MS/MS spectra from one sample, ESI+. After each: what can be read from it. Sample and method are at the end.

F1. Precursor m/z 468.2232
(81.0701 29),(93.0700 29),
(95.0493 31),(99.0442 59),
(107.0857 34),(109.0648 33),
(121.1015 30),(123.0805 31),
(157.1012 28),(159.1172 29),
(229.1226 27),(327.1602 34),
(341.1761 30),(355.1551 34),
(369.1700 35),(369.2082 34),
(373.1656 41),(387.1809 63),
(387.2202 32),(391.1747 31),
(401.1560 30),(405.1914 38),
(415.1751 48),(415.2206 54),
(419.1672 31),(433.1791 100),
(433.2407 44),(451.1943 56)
Composition C23H34NO9+; not identified further. (p = 0.99). Retention time: 435 s.
Fragment ions: 81.0701: C6H9+; 93.0700: C7H9+; 95.0493: C6H7O+; 99.0442: C5H7O2+; 107.0857: C8H11+; 109.0648: C7H9O+; 121.1015: C9H13+; 123.0805: C8H11O+; 157.1012: C12H13+; 159.1172: C12H15+; 229.1226: C15H17O2+; 327.1602: C20H23O4+ loss of C3H11NO5; 341.1761: C21H25O4+ loss of C2H9NO5; 355.1551: C21H23O5+ loss of C2H11NO4; 369.1700: C22H25O5+ loss of CH9NO4; 373.1656: C21H25O6+ loss of C2H9NO3; 387.1809: C22H27O6+ loss of CH7NO3; 391.1747: C21H27O7+ loss of C2H7NO2; 405.1914: C22H29O7+ loss of CH5NO2; 415.1751: C23H27O7+ loss of 2 H2O + NH3; 415.2206: C20H33NO8+•

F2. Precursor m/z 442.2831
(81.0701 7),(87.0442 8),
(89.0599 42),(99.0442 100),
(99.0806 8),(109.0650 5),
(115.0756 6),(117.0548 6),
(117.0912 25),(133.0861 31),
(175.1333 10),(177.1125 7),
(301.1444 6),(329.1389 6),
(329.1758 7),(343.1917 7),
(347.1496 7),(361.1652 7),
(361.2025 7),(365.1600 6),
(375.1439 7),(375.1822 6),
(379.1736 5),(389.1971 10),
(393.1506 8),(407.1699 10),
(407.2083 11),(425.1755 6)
Ion formula probably C20H44NO7S+. Another ion of the same compound would help confirm this. (p = 0.54). Retention time: 437 s.
Fragment ions: 81.0701: C6H9+; 87.0442: C4H7O2+; 89.0599: C4H9O2+; 99.0442: C5H7O2+; 99.0806: C6H11O+; 109.0650: C7H9O+; 115.0756: C6H11O2+; 117.0548: C5H9O3+; 117.0912: C6H13O2+; 133.0861: C6H13O3+; 175.1333: C9H19O3+; 177.1125: C8H17O4+

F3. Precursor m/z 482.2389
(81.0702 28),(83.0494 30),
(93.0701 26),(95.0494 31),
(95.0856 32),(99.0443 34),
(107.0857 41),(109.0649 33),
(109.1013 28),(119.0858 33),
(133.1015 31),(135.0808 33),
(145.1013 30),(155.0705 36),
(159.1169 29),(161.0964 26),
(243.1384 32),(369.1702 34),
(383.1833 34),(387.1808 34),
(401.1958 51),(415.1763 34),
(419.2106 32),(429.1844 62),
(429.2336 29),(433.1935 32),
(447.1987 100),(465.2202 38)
Composition C24H36NO9+; not identified further. (p = 1.00). Retention time: 439 s.
Fragment ions: 81.0702: C6H9+; 83.0494: C5H7O+; 93.0701: C7H9+; 95.0494: C6H7O+; 95.0856: C7H11+; 99.0443: C5H7O2+; 107.0857: C8H11+; 109.0649: C7H9O+; 109.1013: C8H13+; 119.0858: C9H11+; 133.1015: C10H13+; 135.0808: C9H11O+; 145.1013: C11H13+; 155.0705: C8H11O3+; 159.1169: C12H15+; 161.0964: C11H13O+; 243.1384: C16H19O2+; 369.1702: C22H25O5+ loss of C2H11NO4; 387.1808: C22H27O6+ loss of C2H9NO3; 401.1958: C23H29O6+ loss of CH7NO3; 415.1763: C23H27O7+ loss of CH9NO2

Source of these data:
Source given for the study: environmental samples
Mass spectrometer: Q Exactive
Study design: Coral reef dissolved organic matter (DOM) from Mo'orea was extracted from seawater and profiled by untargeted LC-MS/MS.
Material: seawater DOM (PPL extract)
Method: Q Exactive LC-MS/MS, PPL extract
Setting: coral reef, Mo'orea
Dataset: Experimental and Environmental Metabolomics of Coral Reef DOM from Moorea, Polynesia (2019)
